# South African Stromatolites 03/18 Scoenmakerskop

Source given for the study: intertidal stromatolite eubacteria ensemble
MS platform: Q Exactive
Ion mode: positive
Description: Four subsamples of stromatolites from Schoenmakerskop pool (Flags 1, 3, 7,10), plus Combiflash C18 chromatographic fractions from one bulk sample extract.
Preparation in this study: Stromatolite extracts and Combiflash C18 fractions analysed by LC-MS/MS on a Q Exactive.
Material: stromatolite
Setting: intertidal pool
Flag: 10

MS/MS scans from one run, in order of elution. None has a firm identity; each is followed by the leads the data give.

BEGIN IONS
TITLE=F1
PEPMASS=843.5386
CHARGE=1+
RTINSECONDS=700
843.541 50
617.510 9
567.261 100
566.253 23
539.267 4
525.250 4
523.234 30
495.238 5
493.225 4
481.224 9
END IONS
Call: Ion formula probably C53H71N4O5+. This scan alone may not settle the call.
Ranked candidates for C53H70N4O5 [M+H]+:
0.18 Aristophyll-C, C=Cc1c(C)c2cc3nc(c4c5[nH]c(cc6nc(cc1[nH]2)C(C)=C6CC)c(C)c5C(=O)OC4=O)C(CCC(=O)OCC=C(C)CCCC(C)CCCC(C)CCCC(C)C)C3C
0.82 something else
Assigned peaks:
843.541 = C53H71N4O5+ precursor
617.510 = C46H65+
567.261 = C33H35N4O5+
566.253 = C33H34N4O5+•
525.250 = C31H33N4O4+
523.234 = C31H31N4O4+
495.238 = C30H31N4O3+
493.225 = C30H29N4O3+
481.224 = C29H29N4O3+

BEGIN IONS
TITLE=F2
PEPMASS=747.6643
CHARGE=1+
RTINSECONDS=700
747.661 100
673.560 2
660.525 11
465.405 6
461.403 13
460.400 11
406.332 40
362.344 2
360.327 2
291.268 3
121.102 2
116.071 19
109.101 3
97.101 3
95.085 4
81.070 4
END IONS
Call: By mass alone: 116.071 C5H10NO2+, 109.101 C8H13+, 97.101 C7H13+, 95.085 C7H11+, 81.070 C6H9+. No formula scored well. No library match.

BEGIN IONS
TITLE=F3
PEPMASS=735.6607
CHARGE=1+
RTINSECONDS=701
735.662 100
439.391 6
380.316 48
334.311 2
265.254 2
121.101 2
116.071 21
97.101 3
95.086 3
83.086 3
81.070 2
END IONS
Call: By mass alone: 116.071 C5H10NO2+, 97.101 C7H13+, 95.086 C7H11+, 83.086 C6H11+. Ranked ion formulas (unconfirmed): C45H87N2O5+ (94% of fragment height). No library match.
